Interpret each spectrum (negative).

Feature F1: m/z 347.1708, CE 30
	m_z=59.0138 i=100 assignment=C2H3O2-
	m_z=70.4532 i=16
	m_z=143.5379 i=15
	m_z=150.8096 i=15
Call: Ion formula C16H27O8-; adduct and structure open. A better scan would help confirm this. Eluted at 18.3 min.

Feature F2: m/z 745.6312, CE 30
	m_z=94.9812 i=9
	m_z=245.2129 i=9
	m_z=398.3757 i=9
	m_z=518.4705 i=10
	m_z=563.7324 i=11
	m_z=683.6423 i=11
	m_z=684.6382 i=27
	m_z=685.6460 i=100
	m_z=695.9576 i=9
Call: Ranked ion formulas (unconfirmed): C42H85N2O8-, score 0.28. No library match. Eluted at 18.3 min.

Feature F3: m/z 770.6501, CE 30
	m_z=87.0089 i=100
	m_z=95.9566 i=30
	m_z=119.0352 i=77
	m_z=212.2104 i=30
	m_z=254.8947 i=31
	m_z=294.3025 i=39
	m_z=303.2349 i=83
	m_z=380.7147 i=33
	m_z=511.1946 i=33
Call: Tentative composition C45H88NO8-. Another ion of the same compound would help confirm this. The spectrum may be mixed. Eluted at 18.4 min.

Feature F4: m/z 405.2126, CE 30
	m_z=59.0139 i=100 assignment=C2H3O2-
	m_z=163.0732 i=26
	m_z=205.1686 i=30
Call: Tentative composition C19H33O9-. The spectrum may be mixed. Eluted at 18.4 min.

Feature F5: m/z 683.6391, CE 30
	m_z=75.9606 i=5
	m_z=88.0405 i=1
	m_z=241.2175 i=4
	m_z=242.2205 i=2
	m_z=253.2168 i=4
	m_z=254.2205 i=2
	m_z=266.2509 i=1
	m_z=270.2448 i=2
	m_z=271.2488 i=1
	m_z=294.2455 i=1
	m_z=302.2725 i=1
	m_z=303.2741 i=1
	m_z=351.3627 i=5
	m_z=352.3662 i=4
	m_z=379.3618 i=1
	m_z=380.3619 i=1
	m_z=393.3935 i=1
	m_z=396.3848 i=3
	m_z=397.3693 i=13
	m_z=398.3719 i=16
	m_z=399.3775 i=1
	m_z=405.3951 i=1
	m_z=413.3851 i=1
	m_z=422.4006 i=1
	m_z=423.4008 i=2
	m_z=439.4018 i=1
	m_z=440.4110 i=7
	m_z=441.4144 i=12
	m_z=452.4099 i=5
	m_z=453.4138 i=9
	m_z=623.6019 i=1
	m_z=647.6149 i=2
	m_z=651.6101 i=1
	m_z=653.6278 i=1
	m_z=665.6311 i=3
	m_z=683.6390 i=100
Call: Tentative composition C42H84NO5-. The selected precursor is its M+1 isotope peak. Eluted at 18.4 min.

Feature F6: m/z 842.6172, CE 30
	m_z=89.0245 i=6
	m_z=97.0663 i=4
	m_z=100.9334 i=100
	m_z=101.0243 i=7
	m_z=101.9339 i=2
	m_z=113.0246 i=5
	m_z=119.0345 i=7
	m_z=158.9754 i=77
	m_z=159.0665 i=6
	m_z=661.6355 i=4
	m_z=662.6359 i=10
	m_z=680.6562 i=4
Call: Formula: undetermined. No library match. Eluted at 18.4 min.

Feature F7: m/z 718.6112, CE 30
	m_z=138.1764 i=3
	m_z=197.0758 i=3
	m_z=227.8439 i=3
	m_z=281.2445 i=3
	m_z=397.3708 i=10
	m_z=406.1707 i=3
	m_z=440.4133 i=9
	m_z=452.4138 i=5
	m_z=682.5244 i=2
	m_z=682.6362 i=100 assignment=C42H84NO5- (HCl lost)
	m_z=682.7875 i=5
	m_z=683.6377 i=15
Call: Tentative composition C42H85ClNO5-. Another ion of the same compound would help confirm this. Eluted at 18.4 min.

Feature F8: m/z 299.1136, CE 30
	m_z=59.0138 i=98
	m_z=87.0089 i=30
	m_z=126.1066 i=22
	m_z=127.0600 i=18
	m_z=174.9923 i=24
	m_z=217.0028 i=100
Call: Tentative composition C14H19O7-. A better scan would help confirm this. The spectrum may be mixed. Eluted at 18.4 min.

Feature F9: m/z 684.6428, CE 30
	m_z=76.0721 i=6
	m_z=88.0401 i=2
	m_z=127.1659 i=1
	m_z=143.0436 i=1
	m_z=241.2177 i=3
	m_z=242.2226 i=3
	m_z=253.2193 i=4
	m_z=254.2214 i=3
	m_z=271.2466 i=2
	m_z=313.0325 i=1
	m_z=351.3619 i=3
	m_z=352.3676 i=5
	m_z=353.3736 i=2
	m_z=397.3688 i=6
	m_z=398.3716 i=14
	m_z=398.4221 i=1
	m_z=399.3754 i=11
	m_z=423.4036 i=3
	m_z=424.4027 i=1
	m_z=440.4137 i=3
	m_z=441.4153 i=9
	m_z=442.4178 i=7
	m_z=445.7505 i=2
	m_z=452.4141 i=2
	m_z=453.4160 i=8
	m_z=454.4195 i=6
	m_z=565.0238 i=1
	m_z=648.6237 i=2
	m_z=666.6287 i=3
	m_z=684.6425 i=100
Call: Mass differences fit 2 H2O to 648.6237. Formula: undetermined. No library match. Eluted at 18.4 min.

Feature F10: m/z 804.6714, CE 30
	m_z=121.0293 i=16 assignment=C7H5O2-
	m_z=219.1246 i=4
	m_z=271.1956 i=3
	m_z=290.2270 i=3
	m_z=324.9915 i=3
	m_z=371.3329 i=3
	m_z=396.3841 i=4
	m_z=397.3695 i=21 assignment=C25H49O3-
	m_z=440.4113 i=10 assignment=C27H54NO3-
	m_z=452.4113 i=8 assignment=C28H54NO3-
	m_z=563.9619 i=4
	m_z=664.6348 i=4
	m_z=682.6353 i=100 assignment=C42H84NO5- (C7H6O2 lost)
	m_z=683.6361 i=21
Call: Tentative composition C49H90NO7-. Eluted at 18.4 min.

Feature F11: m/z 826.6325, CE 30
	m_z=140.0119 i=12 assignment=C2H7NO4P-
	m_z=141.0174 i=34
	m_z=279.2333 i=100 assignment=C18H31O2-
	m_z=307.2635 i=71 assignment=C20H35O2-
	m_z=308.2690 i=14
	m_z=339.3275 i=26 assignment=C22H43O2-
	m_z=367.3599 i=34
	m_z=543.8453 i=13
	m_z=563.6761 i=12
	m_z=826.6289 i=19 assignment=C47H89NO8P- precursor
Call: Likely the lipid PE 42:2 (C47H90NO8P, [M-H]-). The spectrum may be mixed. Eluted at 18.4 min.

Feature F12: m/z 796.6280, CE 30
	m_z=112.9855 i=100 assignment=C2F3O2-
	m_z=145.0508 i=12 assignment=C6H9O4-
	m_z=155.1031 i=5
	m_z=587.4403 i=4
	m_z=706.6799 i=5
Call: A weak lead: Cer 42:0;O4, C42H85NO5, [M+CF3COO]-. Another ion of the same compound would help confirm this. Eluted at 18.4 min.

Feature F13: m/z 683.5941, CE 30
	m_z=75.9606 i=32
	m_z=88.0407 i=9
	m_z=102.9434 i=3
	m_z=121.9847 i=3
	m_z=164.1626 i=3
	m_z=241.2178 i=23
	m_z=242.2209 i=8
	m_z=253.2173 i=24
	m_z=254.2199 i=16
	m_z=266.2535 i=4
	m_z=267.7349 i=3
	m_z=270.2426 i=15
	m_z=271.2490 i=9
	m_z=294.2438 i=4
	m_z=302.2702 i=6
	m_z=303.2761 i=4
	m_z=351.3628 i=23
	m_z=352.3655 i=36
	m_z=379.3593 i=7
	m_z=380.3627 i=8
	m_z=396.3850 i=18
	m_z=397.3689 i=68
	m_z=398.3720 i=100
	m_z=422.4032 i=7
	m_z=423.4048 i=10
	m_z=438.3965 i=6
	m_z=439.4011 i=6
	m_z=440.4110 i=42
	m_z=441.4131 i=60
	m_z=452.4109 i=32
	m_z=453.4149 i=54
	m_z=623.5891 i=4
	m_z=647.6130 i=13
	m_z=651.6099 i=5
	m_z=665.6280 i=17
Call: Likely inorganic or metal-containing ion. A better scan would help confirm this. The spectrum may be mixed. Eluted at 18.4 min.

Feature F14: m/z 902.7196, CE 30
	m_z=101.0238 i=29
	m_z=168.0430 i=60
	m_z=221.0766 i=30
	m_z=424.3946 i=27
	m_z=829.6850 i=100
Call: Tentative composition C51H98NO11-. The selected precursor is its M+2 isotope peak. Eluted at 18.4 min.

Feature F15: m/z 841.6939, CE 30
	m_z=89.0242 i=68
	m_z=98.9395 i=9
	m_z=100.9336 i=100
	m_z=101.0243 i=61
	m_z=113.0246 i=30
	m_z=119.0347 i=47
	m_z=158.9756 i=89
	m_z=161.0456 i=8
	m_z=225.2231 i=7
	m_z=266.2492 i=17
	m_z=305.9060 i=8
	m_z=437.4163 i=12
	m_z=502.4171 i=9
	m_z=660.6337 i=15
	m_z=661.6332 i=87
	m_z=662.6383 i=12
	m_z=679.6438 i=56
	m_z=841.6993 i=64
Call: Formula: undetermined. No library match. Eluted at 18.4 min.

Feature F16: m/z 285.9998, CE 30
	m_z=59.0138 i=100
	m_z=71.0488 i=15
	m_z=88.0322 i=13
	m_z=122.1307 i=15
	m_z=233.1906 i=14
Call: Ranked ion formulas (unconfirmed): C6H10ClN3O6P-, score 0.15; C7H10Cl2N3O5-, score 0.09. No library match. The spectrum may be mixed. Eluted at 18.4 min.

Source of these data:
Organism: Caenorhabditis elegans
Mass spectrometer: Thermo Orbitrap ID-X Tribrid
Preparation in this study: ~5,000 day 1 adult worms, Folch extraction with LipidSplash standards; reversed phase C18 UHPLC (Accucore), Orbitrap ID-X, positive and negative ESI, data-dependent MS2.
Medium: NGM plates with OP50, 51 mM NaCl
Time: day 1 adult
Method: negative mode lipidomics, C18
Genotype: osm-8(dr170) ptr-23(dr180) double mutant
Material: whole worms (day 1 adults)
Dataset: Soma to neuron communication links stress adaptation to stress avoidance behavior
